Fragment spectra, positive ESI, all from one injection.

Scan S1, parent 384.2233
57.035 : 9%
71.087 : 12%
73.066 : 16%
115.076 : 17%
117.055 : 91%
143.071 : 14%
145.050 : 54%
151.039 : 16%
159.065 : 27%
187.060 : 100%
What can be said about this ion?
Fragments with one fitting formula: 117.055 C5H9O3+, 115.076 C6H11O2+. Retention 5.5 min.

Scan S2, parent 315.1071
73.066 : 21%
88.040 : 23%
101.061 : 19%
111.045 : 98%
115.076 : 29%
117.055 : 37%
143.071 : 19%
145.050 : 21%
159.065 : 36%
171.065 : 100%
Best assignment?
Fragments with one fitting formula: 117.055 C5H9O3+, 115.076 C6H11O2+, 111.045 C6H7O2+, 88.040 C3H6NO2+, 73.066 C4H9O+. Retention 5.4 min.

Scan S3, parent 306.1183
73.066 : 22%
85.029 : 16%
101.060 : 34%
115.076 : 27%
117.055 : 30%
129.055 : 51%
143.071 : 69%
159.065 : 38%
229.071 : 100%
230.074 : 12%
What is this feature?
Tentative composition C12H20NO8+. (p = 0.78). Retention 5.5 min.

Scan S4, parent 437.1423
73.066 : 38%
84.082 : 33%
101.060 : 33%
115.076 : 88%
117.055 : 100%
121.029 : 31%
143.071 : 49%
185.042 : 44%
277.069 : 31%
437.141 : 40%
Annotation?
Fragments with one fitting formula: 117.055 C5H9O3+, 115.076 C6H11O2+, 101.060 C5H9O2+, 84.082 C5H10N+. Retention 5.4 min.

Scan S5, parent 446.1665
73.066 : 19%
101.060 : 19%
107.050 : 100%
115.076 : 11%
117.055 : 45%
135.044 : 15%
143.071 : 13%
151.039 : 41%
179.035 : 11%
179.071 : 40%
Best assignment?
Fragments with one fitting formula: 117.055 C5H9O3+, 115.076 C6H11O2+, 107.050 C7H7O+, 101.060 C5H9O2+. Retention 5.5 min.

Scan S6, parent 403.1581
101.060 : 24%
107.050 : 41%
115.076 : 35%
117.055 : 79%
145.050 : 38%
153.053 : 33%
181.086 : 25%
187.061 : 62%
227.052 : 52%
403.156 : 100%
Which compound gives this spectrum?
Fragments with one fitting formula: 117.055 C5H9O3+, 115.076 C6H11O2+, 107.050 C7H7O+, 101.060 C5H9O2+. Retention 5.4 min.

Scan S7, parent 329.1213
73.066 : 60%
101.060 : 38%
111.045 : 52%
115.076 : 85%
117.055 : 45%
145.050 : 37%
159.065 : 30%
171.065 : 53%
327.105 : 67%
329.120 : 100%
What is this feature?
Fragments with one fitting formula: 117.055 C5H9O3+, 115.076 C6H11O2+, 111.045 C6H7O2+, 101.060 C5H9O2+, 73.066 C4H9O+. Retention 5.5 min.

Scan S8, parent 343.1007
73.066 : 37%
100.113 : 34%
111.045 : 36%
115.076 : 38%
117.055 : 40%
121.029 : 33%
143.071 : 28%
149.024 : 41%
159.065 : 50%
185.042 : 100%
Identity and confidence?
Fragments with one fitting formula: 117.055 C5H9O3+, 115.076 C6H11O2+, 111.045 C6H7O2+, 100.113 C6H14N+, 73.066 C4H9O+. Retention 5.6 min.

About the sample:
Source: Fusarium fujikuroi
Mass spectrometer: Q Exactive
Study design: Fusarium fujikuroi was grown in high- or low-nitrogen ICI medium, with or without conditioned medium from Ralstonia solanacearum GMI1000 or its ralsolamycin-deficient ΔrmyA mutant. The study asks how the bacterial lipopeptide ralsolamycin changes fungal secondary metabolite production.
Material: culture extract
Medium: high-nitrogen ICI medium (60 mM NH4NO3)
Treatment: unconditioned medium control
Study: Fusarium
Keywords: Co-Culture 10% ICI 100% ICI
